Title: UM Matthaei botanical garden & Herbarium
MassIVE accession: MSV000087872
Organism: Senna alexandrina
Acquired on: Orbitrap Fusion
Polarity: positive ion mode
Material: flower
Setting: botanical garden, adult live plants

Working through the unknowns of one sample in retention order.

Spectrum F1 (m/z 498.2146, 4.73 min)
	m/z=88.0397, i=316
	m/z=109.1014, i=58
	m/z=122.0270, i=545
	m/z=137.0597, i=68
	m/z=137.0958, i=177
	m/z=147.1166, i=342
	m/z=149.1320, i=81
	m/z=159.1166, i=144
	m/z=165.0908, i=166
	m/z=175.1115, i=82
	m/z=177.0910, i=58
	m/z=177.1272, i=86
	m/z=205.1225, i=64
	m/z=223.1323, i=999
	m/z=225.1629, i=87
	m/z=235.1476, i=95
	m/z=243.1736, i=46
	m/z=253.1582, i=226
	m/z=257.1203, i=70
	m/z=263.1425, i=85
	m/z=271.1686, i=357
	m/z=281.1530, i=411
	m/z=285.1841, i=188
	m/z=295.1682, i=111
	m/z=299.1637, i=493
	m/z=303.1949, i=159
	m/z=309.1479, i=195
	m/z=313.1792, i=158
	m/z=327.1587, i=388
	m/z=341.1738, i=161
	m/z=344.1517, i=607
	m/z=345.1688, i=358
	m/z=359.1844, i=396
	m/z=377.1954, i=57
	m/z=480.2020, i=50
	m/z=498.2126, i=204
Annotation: Ranked ion formulas (unconfirmed): C24H36NO8S+, score 0.65. The first would be C24H35NO8S as [M+H]+. Under C24H36NO8S+: assigned ions: 377.1954 C21H29O6+, 359.1844 C21H27O5+, 345.1688 C20H25O5+, 344.1517 C16H26NO5S+, 341.1738 C21H25O4+, 327.1587 C20H23O4+, 313.1792 C20H25O3+, 303.1949 C19H27O3+, 299.1637 C19H23O3+, 295.1682 C20H23O2+, 285.1841 C19H25O2+, 281.1530 C19H21O2+, 271.1686 C18H23O2+, 263.1425 C19H19O+, 257.1203 C13H21O3S+, 253.1582 C18H21O+, 243.1736 C17H23O+, 235.1476 C18H19+, 225.1629 C17H21+, 223.1323 C13H19O3+, 205.1225 C13H17O2+, 177.1272 C12H17O+, 177.0910 C11H13O2+, 175.1115 C12H15O+, 165.0908 C10H13O2+, 159.1166 C12H15+, 149.1320 C11H17+, 147.1166 C11H15+, 137.0958 C9H13O+, 137.0597 C8H9O2+, 122.0270 C3H8NO2S+, 109.1014 C8H13+, 88.0397 C3H6NO2+. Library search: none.

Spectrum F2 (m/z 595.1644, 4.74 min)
	m/z=71.0497, i=35
	m/z=85.0288, i=49, id=C4H5O2+
	m/z=287.0540, i=30
	m/z=299.0546, i=87, id=C16H11O6+
	m/z=301.0699, i=999, id=C16H13O6+
	m/z=329.0642, i=22
	m/z=339.0860, i=22
	m/z=367.0804, i=48, id=C20H15O7+
	m/z=395.0751, i=180
	m/z=413.0856, i=303, id=C21H17O9+
	m/z=431.0963, i=163, id=C21H19O10+
	m/z=449.1071, i=63, id=C21H21O11+
	m/z=531.0468, i=37
Annotation: Ion formula C27H31O15+; adduct and structure open. A better scan would help confirm this. (p = 0.96)

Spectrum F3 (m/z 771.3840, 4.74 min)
	m/z=118.0683, i=120, id=C5H12NS+
	m/z=147.0437, i=221, id=C9H7O2+
	m/z=207.0643, i=43
	m/z=213.1227, i=208, id=C10H17N2O3+
	m/z=246.1258, i=23
	m/z=274.1212, i=222
	m/z=284.1397, i=20
	m/z=291.0853, i=24
	m/z=301.0699, i=999
	m/z=309.0965, i=27
	m/z=373.1892, i=538
	m/z=399.2024, i=53
	m/z=515.2785, i=102
	m/z=531.2733, i=133
	m/z=559.2683, i=392
	m/z=609.1597, i=103
	m/z=656.3206, i=59
Annotation: Ion C37H55N8O8S+, likely [M+H]+ of C37H54N8O8S; structure open. A better scan would help confirm this. (p = 0.71)

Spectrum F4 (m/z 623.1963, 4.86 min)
	m/z=299.0907, i=178, id=C17H15O5+
	m/z=313.0697, i=83, id=C17H13O6+
	m/z=327.0854, i=110, id=C18H15O6+
	m/z=329.0639, i=44
	m/z=337.0702, i=22
	m/z=341.0649, i=24
	m/z=351.0847, i=49
	m/z=355.0793, i=27
	m/z=365.1009, i=32
	m/z=367.0803, i=232, id=C20H15O7+
	m/z=393.0957, i=999
	m/z=411.1063, i=686, id=C22H19O8+
	m/z=425.1222, i=59, id=C23H21O8+
	m/z=429.1171, i=314, id=C22H21O9+
	m/z=461.1445, i=36
	m/z=591.1671, i=22
Annotation: Ion C29H35O15+, likely [M+H]+ of C29H34O15; structure open. Likely class: Flavonoids. (p = 0.98)

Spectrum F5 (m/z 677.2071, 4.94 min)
	m/z=97.0287, i=28
	m/z=121.0283, i=545, id=C7H5O2+
	m/z=127.0389, i=31
	m/z=139.0387, i=140, id=C7H7O3+
	m/z=145.0491, i=24
	m/z=191.0697, i=24
	m/z=207.0647, i=35
	m/z=215.0699, i=79, id=C13H11O3+
	m/z=233.0803, i=999, id=C13H13O4+
	m/z=245.0812, i=26
	m/z=257.0802, i=116, id=C15H13O4+
	m/z=265.0703, i=143, id=C13H13O6+
	m/z=275.0908, i=221, id=C15H15O5+
	m/z=283.0811, i=102, id=C13H15O7+
	m/z=299.0903, i=103, id=C17H15O5+
	m/z=323.0913, i=83, id=C19H15O5+
	m/z=341.1019, i=95, id=C19H17O6+
	m/z=359.1121, i=21
	m/z=367.0802, i=20
	m/z=615.1348, i=21
Annotation: Ion formula probably C32H37O16+. (p = 0.60)

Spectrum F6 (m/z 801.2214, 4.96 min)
	m/z=145.0281, i=32
	m/z=177.0542, i=707, id=C10H9O3+
	m/z=191.0698, i=87, id=C11H11O3+
	m/z=301.0699, i=999, id=C16H13O6+
	m/z=321.0964, i=60, id=C16H17O7+
	m/z=339.1063, i=30
	m/z=463.1225, i=668, id=C22H23O11+
	m/z=639.1691, i=22
Annotation: Ion C38H41O19+, likely [M+H]+ of C38H40O19; structure open. (p = 0.88)

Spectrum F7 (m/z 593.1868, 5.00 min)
	m/z=69.0340, i=47, id=C4H5O+
	m/z=85.0288, i=37
	m/z=257.0802, i=82, id=C15H13O4+
	m/z=301.0700, i=100, id=C16H13O6+
	m/z=313.0699, i=176, id=C17H13O6+
	m/z=327.0852, i=219, id=C18H15O6+
	m/z=337.0701, i=30
	m/z=339.0853, i=57, id=C19H15O6+
	m/z=341.0995, i=24
	m/z=343.0810, i=26
	m/z=351.0855, i=355, id=C20H15O6+
	m/z=353.0998, i=37
	m/z=357.0963, i=131, id=C19H17O7+
	m/z=367.0795, i=22
	m/z=367.1194, i=25
	m/z=369.0959, i=363, id=C20H17O7+
	m/z=377.1006, i=20
	m/z=395.1115, i=563, id=C22H19O7+
	m/z=411.1062, i=62, id=C22H19O8+
	m/z=413.1220, i=497, id=C22H21O8+
	m/z=431.1320, i=54, id=C22H23O9+
	m/z=447.1292, i=25
	m/z=463.1226, i=191, id=C22H23O11+
	m/z=475.1227, i=143, id=C23H23O11+
	m/z=489.1388, i=322, id=C24H25O11+
	m/z=501.1367, i=49
	m/z=513.1384, i=176, id=C26H25O11+ (loss of C2H8O3)
	m/z=519.1487, i=278, id=C25H27O12+ (loss of C3H6O2)
	m/z=531.1487, i=639, id=C26H27O12+ (loss of C2H6O2)
	m/z=557.1643, i=447, id=C28H29O12+ (loss of 2 H2O)
	m/z=575.1747, i=999, id=C28H31O13+ (loss of H2O)
	m/z=593.1857, i=322, id=precursor
Annotation: [M+H]+ of C28H32O14; a weak lead is COc1ccc(-c2cc(=O)c3c(O)c(C4CC(O)C(O)C(C)O4)c(OC4OC(CO)C(O)C(O)C4O)cc3o2)cc1O or something close to it. Likely class: Flavonoids. (p = 0.51)

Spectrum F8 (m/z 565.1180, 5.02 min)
	m/z=69.0340, i=29
	m/z=71.0497, i=33
	m/z=81.0339, i=24
	m/z=85.0288, i=131, id=C4H5O2+
	m/z=97.0287, i=25
	m/z=99.0443, i=22
	m/z=105.0185, i=31
	m/z=109.0285, i=57, id=C6H5O2+
	m/z=127.0389, i=116, id=C6H7O3+
	m/z=145.0490, i=41, id=C6H9O4+
	m/z=159.0285, i=57, id=C6H7O5+
	m/z=257.0802, i=182, id=C15H13O4+
	m/z=317.0648, i=999, id=C16H13O7+
	m/z=419.1328, i=81, id=C21H23O9+
Annotation: [M+H]+ of C25H24O15; probably Isorhamnetin 3-(6''-malonylglucoside), COc1cc(-c2oc3cc(O)cc(O)c3c(=O)c2OC2OC(COC(=O)CC(=O)O)C(O)C(O)C2O)ccc1O or a near isomer. Likely class: Flavonoids. (p = 0.90).
Structure candidates for C25H24O15 [M+H]+, most likely first: 47% Isorhamnetin 3-(6''-malonylglucoside), COc1cc(-c2oc3cc(O)cc(O)c3c(=O)c2OC2OC(COC(=O)CC(=O)O)C(O)C(O)C2O)ccc1O; 53% none of these
